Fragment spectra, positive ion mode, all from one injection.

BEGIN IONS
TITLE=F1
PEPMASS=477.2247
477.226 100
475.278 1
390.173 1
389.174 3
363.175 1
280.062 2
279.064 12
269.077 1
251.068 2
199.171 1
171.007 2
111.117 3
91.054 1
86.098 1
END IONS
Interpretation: Tentatively CC(C)C(=O)OCC(C)(C)C(OC(=O)c1ccccc1C(=O)OCc1ccccc1)C(C)C or a related isomer (C27H34O6, [M+Na]+). Estimated probability 0.54. Retention 9.3 min.
Possible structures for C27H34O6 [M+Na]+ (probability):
  CC(C)C(=O)OCC(C)(C)C(OC(=O)c1ccccc1C(=O)OCc1ccccc1)C(C)C, p=0.54
  CCCC(=O)OCC(C)(C)C(OC(=O)c1ccccc1C(=O)OCc1ccccc1)C(C)C, p=0.08
  CC(C)C(=O)OC(C(C)C)C(C)(C)COC(=O)c1ccccc1C(=O)OCc1ccccc1 (in silico), p=0.03
  not listed, p=0.35
Peaks:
  m/z 91.054 C7H7+
  m/z 111.117 C8H15+
  m/z 251.068 C14H12NaO3+
  m/z 477.226 C27H34NaO6+ precursor

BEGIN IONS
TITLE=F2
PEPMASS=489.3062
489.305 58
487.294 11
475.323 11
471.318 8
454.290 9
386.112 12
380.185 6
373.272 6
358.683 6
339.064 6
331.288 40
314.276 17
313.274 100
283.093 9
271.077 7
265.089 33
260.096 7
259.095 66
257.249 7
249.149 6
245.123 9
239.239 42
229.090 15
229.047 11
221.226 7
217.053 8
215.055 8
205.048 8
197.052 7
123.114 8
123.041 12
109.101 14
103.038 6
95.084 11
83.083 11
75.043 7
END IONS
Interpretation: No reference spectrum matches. No formula scored well. Precursor loses C6H8O6 to 313.274. By mass alone: 109.101 C8H13+. Retention 7.6 min.

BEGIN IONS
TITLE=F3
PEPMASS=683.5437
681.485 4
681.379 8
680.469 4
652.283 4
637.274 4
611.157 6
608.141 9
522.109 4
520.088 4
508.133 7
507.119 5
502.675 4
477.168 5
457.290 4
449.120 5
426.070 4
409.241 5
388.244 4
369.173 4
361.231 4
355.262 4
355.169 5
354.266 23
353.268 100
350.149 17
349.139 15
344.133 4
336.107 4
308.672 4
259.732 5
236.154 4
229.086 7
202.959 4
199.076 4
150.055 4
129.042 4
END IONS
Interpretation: The ion is C38H76NaO8+. This scan alone may not settle the call. Estimated probability 0.97. Retention 9.3 min.

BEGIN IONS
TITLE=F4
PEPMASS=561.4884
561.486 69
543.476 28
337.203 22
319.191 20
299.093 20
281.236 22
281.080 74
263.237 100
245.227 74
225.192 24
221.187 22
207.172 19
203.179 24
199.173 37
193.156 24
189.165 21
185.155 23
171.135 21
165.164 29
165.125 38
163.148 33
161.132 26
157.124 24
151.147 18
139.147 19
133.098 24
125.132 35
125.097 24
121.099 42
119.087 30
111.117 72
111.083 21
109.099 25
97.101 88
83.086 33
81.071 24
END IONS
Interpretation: The ion is C36H65O4+. Retention 9.5 min.

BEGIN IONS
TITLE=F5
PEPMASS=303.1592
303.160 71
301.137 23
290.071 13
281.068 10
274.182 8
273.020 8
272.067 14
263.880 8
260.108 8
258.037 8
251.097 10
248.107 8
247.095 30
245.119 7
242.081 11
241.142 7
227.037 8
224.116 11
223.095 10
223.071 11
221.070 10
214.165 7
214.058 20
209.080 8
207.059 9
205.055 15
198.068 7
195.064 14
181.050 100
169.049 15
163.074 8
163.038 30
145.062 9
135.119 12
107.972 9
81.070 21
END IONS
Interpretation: The ion is C18H23O4+. Retention 7.6 min.

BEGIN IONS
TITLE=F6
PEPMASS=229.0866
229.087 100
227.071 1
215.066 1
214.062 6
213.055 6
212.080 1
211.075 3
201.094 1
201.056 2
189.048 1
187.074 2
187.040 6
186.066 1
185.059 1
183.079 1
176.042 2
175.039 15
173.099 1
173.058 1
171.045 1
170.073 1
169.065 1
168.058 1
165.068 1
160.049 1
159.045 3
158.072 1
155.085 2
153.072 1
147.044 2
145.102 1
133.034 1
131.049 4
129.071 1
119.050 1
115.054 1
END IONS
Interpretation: Ion formula probably C14H13O3+. May be an in-source fragment. Estimated probability 0.83. Retention 8.7 min.
Peaks:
  m/z 115.054 C9H7+
  m/z 119.050 C8H7O+
  m/z 131.049 C9H7O+ (C5H6O2 lost)
  m/z 147.044 C9H7O2+ (C5H6O lost)
  m/z 159.045 C10H7O2+ (C4H6O lost)
  m/z 169.065 C12H9O+ (C2H4O2 lost)
  m/z 175.039 C10H7O3+ (C4H6 lost)
  m/z 211.075 C14H11O2+ (H2O lost)
  m/z 213.055 C13H9O3+ (CH4 lost)
  m/z 214.062 C13H10O3+•
  m/z 229.087 C14H13O3+ precursor

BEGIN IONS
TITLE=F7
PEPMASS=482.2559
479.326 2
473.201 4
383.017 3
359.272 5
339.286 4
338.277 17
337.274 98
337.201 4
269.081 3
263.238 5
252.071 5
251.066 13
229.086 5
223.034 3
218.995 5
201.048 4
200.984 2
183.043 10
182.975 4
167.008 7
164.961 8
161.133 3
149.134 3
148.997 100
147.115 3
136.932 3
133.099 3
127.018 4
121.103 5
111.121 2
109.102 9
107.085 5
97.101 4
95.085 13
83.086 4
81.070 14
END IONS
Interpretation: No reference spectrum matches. No formula scored well. By mass alone: 109.102 C8H13+, 107.085 C8H11+, 95.085 C7H11+, 81.070 C6H9+. Retention 8.0 min.

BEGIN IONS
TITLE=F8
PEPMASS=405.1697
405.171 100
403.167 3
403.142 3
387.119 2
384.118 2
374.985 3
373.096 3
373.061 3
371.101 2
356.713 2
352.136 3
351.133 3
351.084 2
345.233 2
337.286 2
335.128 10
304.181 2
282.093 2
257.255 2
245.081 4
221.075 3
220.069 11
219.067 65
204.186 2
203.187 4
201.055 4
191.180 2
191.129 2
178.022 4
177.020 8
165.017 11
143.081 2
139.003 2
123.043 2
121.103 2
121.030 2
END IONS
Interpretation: The ion is C25H25O5+. This scan alone may not settle the call. Retention 8.4 min.

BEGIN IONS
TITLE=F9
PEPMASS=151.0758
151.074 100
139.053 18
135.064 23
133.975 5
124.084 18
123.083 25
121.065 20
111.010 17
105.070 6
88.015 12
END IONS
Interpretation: Ion formula probably C9H11O2+. Retention 9.0 min.

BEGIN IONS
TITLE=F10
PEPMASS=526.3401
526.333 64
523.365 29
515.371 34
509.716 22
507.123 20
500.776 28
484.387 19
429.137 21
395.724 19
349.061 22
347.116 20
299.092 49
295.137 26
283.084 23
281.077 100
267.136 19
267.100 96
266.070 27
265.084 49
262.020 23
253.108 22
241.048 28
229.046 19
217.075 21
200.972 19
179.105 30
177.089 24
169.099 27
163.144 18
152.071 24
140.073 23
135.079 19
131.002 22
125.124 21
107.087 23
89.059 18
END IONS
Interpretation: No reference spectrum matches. No formula scored well. By mass alone: 163.144 C7H19N2O2+, 152.071 C8H10NO2+, 89.059 C4H9O2+. Often a marker: 89.059 (polyethylene glycol unit); isomers are possible. Retention 9.2 min.

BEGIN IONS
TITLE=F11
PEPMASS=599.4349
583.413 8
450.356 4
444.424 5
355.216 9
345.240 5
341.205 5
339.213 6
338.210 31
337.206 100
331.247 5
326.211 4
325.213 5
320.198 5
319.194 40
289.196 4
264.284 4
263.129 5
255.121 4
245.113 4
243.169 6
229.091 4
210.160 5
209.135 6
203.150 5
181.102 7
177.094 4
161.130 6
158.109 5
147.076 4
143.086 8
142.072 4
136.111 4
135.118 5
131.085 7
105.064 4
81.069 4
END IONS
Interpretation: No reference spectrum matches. No formula scored well. By mass alone: 143.086 C11H11+, 131.085 C10H11+. Retention 9.5 min.

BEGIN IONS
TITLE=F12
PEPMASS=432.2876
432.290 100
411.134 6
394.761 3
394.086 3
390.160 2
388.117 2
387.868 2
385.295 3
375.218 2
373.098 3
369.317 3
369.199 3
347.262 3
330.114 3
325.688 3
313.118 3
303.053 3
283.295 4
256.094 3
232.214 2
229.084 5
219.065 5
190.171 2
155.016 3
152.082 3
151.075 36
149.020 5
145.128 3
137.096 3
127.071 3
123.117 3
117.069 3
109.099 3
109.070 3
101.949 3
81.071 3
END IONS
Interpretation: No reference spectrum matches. No formula scored well. By mass alone: 152.082 C7H10N3O+, 123.117 C9H15+. Retention 8.9 min.

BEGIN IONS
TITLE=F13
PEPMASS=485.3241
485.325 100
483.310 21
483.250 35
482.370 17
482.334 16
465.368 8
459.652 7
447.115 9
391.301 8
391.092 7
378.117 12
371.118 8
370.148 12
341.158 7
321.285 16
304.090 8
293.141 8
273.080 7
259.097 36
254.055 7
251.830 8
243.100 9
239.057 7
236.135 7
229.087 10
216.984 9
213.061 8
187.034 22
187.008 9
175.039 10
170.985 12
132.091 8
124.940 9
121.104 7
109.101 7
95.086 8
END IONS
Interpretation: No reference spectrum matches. No formula scored well. By mass alone: 109.101 C8H13+. Retention 8.5 min.

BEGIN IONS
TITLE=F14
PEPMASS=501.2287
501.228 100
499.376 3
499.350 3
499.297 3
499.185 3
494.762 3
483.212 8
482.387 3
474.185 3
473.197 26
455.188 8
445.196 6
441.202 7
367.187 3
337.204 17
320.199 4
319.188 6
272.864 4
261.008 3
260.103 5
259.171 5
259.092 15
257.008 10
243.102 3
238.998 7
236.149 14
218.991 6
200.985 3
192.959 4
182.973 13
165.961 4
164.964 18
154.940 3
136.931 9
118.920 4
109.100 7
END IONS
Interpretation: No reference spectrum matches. No formula scored well. Precursor loses C2H4 to 473.197, C2H6O to 455.188. Retention 8.0 min.

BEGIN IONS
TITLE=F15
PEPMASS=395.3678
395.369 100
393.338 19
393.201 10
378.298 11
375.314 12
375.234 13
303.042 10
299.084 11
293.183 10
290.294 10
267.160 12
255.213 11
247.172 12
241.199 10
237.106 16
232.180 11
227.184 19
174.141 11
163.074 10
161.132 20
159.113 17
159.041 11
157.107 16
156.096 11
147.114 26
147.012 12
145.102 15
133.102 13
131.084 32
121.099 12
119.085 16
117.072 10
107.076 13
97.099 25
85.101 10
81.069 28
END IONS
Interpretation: Ion formula probably C29H47+. The call may need more than this one scan. Much of the strong signal is not assigned to this ion. Retention 9.1 min.

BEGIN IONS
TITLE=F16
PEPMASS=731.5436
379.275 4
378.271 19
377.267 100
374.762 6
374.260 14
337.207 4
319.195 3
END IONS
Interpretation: A weak lead: MG 18:2, C21H38O4, [2M+Na]+. Another ion of the same compound would help confirm this. Estimated probability 0.59. Retention 8.8 min.
Peaks:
  m/z 374.260 C27H34O+•

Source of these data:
Source: Citrus sinensis
Acquired on: maXis 4G
Preparation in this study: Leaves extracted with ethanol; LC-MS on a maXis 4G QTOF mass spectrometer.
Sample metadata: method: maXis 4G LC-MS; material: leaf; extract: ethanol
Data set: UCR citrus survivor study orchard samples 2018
